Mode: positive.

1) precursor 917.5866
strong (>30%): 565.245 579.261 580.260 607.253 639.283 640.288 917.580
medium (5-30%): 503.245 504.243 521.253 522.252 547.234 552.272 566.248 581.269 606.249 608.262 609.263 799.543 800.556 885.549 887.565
Best ion formula, uncertain: C56H77N4O7+. Confidence 0.63. Eluted at 10.5 min.
Peaks:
  917.580: precursor
  887.565: C55H75N4O6+ loss of CH2O
  885.549: C55H73N4O6+ loss of CH4O
  639.283: C36H39N4O7+
  609.263: C36H37N2O7+
  608.262: C37H38NO7+
  607.253: C35H35N4O6+
  606.249: C37H36NO7+
  579.261: C34H35N4O5+
  565.245: C33H33N4O5+
  547.234: C33H31N4O4+
  522.252: C30H36NO7+
Structure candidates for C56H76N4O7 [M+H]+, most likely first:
  30% C=Cc1c(C)c2cc3nc(c4c5nc(cc6[nH]c(cc1[nH]2)c(C)c6CC)C(C)=C5C(=O)OC4(OC)C(=O)OC)C(CCC(=O)OCC=C(C)CCCC(C)CCCC(C)CCCC(C)C)C3C
  70% not listed

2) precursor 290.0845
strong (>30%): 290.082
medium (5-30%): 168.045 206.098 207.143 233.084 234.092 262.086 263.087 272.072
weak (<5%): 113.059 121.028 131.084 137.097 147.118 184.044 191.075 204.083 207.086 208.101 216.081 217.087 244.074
Best ion formula, uncertain: C18H12NO3+. A better scan would help confirm this. Confidence 0.77. Eluted at 4.3 min.
Peaks:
  290.082: precursor
  272.072: C18H10NO2+ loss of H2O
  262.086: C17H12NO2+ loss of CO
  244.074: C17H10NO+ loss of CH2O2
  234.092: C16H12NO+ loss of C2O2
  216.081: C16H10N+ loss of C2H2O3
  206.098: C15H12N+ loss of C3O3
  168.045: C11H6NO+ loss of C7H6O2
  121.028: C7H5O2+ loss of C11H7NO
Structure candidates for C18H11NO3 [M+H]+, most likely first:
  21% 2-(3-Hydroxyquinolin-2-yl)indene-1,3-dione, O=C1c2ccccc2C(=O)C1c1nc2ccccc2cc1O
  6% O=C1C(=O)c2c([nH]c3ccccc23)C1=Cc1ccc(O)cc1
  3% 6-hydroxy-4-(1H-indol-3-yl)naphthalene-1,2-dione, O=C1C=C(c2c[nH]c3ccccc23)c2cc(O)ccc2C1=O
  70% not listed

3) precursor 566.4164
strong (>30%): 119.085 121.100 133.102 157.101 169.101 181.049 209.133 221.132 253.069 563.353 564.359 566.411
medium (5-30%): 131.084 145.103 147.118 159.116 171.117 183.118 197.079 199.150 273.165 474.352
Tentatively the lipid LPC 21:0 (C29H60NO7P, [M+H]+). Confidence 0.51. Eluted at 11.2 min.
Peaks:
  209.133: C16H17+
  199.150: C15H19+
  197.079: C10H13O4+
  183.118: C14H15+
  181.049: C9H9O4+
  171.117: C13H15+
  159.116: C12H15+
  157.101: C12H13+
  147.118: C11H15+
  145.103: C11H13+
  133.102: C10H13+
  131.084: C10H11+
  121.100: C9H13+
  119.085: C9H11+

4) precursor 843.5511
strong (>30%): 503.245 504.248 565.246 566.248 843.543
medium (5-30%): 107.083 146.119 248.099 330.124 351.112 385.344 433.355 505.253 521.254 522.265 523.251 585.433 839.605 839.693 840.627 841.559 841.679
Best ion formula, uncertain: C53H71N4O5+. A better scan would help confirm this. Confidence 0.50. Eluted at 12.7 min.
Peaks:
  843.543: precursor
  565.246: C33H33N4O5+
  523.251: C34H35O5+
  522.265: C34H36NO4+
  521.254: C32H33N4O3+
  503.245: C32H31N4O2+
  146.119: C7H16NO2+
  107.083: C3H11N2O2+
Structure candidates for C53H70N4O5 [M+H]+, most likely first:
  18% Aristophyll-C, C=Cc1c(C)c2cc3nc(c4c5[nH]c(cc6nc(cc1[nH]2)C(C)=C6CC)c(C)c5C(=O)OC4=O)C(CCC(=O)OCC=C(C)CCCC(C)CCCC(C)CCCC(C)C)C3C
  82% not listed

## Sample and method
Species: Cyanobacteria
Instrument: maXis
Preparation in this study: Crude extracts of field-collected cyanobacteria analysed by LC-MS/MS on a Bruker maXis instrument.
Method: maXis LC-MS/MS
Material: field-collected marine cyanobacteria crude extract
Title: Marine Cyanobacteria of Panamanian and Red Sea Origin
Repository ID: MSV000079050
